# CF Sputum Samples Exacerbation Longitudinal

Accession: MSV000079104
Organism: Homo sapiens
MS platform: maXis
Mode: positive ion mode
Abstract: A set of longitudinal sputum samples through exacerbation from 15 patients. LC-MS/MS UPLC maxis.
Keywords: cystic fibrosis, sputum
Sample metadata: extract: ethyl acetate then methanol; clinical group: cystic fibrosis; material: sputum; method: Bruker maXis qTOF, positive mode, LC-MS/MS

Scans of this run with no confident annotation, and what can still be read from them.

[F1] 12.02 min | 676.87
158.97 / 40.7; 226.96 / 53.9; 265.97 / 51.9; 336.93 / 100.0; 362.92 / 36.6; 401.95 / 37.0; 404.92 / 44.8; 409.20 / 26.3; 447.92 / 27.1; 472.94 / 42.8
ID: Likely inorganic or metal-containing ion. Confidence 0.65.

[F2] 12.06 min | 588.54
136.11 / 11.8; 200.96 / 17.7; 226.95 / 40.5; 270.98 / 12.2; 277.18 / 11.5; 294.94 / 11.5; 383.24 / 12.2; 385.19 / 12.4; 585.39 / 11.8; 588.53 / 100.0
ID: Likely inorganic or metal-containing ion. Confidence 0.65.

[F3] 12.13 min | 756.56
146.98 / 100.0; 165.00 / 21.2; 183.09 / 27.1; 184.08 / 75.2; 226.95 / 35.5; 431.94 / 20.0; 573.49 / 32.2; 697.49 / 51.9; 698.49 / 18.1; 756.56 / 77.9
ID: Peaks explained: 697.49 C39H70O8P+, 573.49 C37H65O4+, 165.00 C4H6O5P+. Ion formula probably C42H79NO8P+.

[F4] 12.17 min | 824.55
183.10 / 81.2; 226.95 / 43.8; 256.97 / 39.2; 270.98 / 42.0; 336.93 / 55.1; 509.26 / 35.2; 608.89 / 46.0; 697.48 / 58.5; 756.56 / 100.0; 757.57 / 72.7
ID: Ion formula probably C43H80NNaO10P+. This ion alone may not settle the call.

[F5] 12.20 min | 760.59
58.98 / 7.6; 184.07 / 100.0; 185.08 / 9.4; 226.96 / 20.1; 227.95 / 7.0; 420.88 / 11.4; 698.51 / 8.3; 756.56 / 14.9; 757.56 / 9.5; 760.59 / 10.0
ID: Ion formula probably C42H83NO8P+. Confidence 0.69.

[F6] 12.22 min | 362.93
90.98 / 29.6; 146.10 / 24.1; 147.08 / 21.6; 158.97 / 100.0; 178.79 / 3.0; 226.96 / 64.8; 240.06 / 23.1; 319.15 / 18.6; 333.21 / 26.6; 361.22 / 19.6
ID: Likely inorganic or metal-containing ion. Confidence 0.80.

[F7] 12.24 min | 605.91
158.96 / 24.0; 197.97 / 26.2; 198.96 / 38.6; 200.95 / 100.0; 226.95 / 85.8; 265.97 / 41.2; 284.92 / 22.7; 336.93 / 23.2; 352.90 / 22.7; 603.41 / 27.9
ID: Likely inorganic or metal-containing ion. Confidence 0.65.

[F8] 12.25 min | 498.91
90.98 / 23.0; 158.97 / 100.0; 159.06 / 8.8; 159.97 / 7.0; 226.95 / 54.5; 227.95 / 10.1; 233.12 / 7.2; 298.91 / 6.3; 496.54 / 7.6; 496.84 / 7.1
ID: Likely inorganic or metal-containing ion. Confidence 0.80.

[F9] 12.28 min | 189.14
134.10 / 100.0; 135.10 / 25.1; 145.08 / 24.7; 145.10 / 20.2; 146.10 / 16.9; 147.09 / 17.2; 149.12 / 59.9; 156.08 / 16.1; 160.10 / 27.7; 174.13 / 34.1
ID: Ion formula C12H17N2+; adduct and structure open. A better scan would help confirm this.

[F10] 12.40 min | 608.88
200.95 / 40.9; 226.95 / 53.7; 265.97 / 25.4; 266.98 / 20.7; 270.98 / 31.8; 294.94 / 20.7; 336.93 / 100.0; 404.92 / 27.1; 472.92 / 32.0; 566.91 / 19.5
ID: Likely inorganic or metal-containing ion. Confidence 0.65.

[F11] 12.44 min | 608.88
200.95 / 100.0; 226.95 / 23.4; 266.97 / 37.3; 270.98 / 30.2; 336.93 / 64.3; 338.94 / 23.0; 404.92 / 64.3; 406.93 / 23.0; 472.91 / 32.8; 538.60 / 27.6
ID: Likely inorganic or metal-containing ion. Confidence 0.65.

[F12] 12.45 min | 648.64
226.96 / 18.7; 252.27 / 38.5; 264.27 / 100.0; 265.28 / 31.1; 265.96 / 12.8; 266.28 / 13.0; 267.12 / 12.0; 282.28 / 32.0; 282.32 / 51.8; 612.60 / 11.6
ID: Fragment formulas: 282.28 C18H36NO+, 252.27 C17H34N+. Ion formula probably C42H82NO3+.

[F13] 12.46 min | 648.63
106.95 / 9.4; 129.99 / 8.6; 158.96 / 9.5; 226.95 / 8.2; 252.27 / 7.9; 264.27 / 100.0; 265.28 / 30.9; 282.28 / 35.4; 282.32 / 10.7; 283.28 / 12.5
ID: Main product ions: 282.28 C18H36NO+, 264.27 C18H34N+. Probably Cer 42:2;O2, C42H81NO3, as [M+H]+. Confidence 0.75.

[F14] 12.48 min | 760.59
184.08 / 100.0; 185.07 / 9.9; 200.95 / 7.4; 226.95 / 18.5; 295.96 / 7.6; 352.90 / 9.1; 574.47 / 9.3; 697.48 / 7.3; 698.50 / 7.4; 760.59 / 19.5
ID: [M+H]+ of PC 34:1, C42H82NO8P. A better scan would help confirm this. Confidence 0.93.

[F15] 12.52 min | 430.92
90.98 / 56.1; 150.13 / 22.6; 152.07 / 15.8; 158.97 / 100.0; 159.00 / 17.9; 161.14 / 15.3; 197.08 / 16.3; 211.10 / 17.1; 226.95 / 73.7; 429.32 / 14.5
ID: Likely inorganic or metal-containing ion. A better scan would help confirm this. Confidence 0.78.

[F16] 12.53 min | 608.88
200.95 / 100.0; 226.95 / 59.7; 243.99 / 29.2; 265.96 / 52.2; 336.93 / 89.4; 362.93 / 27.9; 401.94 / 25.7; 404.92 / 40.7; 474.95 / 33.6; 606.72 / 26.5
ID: Likely inorganic or metal-containing ion. Confidence 0.65.

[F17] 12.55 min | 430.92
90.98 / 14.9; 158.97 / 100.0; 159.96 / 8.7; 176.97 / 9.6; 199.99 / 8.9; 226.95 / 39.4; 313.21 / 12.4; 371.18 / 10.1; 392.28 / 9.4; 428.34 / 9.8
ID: Likely inorganic or metal-containing ion. A better scan would help confirm this. Confidence 0.76.

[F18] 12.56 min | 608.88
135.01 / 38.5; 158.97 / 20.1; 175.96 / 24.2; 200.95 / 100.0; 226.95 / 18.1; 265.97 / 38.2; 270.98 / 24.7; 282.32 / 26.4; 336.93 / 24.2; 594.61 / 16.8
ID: Likely inorganic or metal-containing ion. Confidence 0.65.

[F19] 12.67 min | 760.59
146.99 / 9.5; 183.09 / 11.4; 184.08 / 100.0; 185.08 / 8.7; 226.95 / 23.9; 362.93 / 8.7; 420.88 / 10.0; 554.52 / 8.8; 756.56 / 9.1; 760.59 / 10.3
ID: Fragments: 554.52 C34H68NO4+, 184.08 C5H15NO4P+, 146.99 C4H4O4P+. Probably PC 34:1, C42H82NO8P, as [M+H]+. Confidence 0.75.

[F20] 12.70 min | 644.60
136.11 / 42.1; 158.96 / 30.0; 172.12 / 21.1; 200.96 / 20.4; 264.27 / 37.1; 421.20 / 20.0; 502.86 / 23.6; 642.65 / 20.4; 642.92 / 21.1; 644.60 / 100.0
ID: Likely inorganic or metal-containing ion. Confidence 0.65.

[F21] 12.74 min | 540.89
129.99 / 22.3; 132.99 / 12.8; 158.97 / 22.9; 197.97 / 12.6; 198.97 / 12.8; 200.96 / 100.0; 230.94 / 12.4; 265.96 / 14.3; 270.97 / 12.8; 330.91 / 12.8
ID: Likely inorganic or metal-containing ion. Confidence 0.65.

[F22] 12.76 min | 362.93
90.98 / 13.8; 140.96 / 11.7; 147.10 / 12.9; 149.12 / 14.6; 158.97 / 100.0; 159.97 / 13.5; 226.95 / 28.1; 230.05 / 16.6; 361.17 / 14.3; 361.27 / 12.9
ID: Likely inorganic or metal-containing ion. A better scan would help confirm this. Confidence 0.65.

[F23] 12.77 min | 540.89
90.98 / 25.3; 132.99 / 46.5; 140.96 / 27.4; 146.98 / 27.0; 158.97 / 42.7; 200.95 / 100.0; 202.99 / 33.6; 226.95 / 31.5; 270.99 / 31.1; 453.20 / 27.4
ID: Likely inorganic or metal-containing ion. Confidence 0.65.

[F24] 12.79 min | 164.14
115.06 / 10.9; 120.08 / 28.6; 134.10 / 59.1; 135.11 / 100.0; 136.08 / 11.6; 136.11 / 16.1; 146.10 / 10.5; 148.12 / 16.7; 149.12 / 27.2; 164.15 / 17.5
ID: Likely formula C11H17N ([M+H]+, ion C11H18N+). A better scan would help confirm this. Confidence 0.91.

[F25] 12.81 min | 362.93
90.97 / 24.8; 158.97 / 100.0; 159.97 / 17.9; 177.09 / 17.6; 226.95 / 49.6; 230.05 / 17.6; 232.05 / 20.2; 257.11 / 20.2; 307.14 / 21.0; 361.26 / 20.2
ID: Likely inorganic or metal-containing ion. A better scan would help confirm this. Confidence 0.76.

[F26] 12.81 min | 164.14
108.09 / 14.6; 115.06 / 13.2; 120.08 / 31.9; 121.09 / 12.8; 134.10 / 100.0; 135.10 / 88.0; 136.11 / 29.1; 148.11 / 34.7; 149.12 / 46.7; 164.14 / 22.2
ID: Assigned ions: 134.10 C9H12N+, 120.08 C8H10N+. Likely formula C11H17N ([M+H]+, ion C11H18N+).

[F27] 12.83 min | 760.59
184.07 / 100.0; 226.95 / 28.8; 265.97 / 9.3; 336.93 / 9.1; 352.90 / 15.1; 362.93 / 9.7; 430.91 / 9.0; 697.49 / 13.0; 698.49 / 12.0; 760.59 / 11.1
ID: A weak lead: PC 34:1, C42H82NO8P, [M+H]+. A better scan would help confirm this. Confidence 0.69.

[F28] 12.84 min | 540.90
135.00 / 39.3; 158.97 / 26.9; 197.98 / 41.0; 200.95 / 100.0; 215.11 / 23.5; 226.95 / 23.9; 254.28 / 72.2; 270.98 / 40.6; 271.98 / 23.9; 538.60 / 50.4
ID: Likely inorganic or metal-containing ion. Confidence 0.65.

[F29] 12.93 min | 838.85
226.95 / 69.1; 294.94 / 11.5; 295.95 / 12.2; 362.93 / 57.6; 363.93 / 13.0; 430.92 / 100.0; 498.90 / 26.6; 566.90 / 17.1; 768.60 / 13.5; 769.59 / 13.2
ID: Probably not a sample metabolite as such: salt cluster ion, C12H12O24Na13+. A better scan would help confirm this. Confidence 0.67.

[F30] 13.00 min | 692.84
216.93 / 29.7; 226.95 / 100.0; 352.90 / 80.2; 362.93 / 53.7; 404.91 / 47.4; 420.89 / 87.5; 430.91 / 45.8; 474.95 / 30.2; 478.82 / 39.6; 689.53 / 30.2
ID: Likely inorganic or metal-containing ion. Confidence 0.65.

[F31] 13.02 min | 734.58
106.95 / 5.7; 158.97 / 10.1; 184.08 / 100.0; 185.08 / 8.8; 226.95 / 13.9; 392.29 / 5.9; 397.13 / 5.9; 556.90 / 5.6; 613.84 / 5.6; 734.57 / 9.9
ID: A weak lead: PC 32:0, C40H80NO8P, [M+H]+. Confidence 0.54.

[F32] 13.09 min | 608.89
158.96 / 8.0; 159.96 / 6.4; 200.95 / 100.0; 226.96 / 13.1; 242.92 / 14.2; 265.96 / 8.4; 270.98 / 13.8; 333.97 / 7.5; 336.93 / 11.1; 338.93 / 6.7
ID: Likely inorganic or metal-containing ion. Confidence 0.65.

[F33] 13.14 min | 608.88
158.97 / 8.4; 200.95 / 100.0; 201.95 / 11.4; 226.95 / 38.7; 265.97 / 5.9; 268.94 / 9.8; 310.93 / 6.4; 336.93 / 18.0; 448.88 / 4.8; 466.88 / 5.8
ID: Likely inorganic or metal-containing ion. Confidence 0.65.

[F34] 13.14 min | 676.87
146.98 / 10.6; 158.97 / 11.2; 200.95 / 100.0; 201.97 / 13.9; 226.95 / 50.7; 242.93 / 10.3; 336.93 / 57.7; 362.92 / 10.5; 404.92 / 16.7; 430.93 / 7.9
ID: Likely inorganic or metal-containing ion. Confidence 0.65.
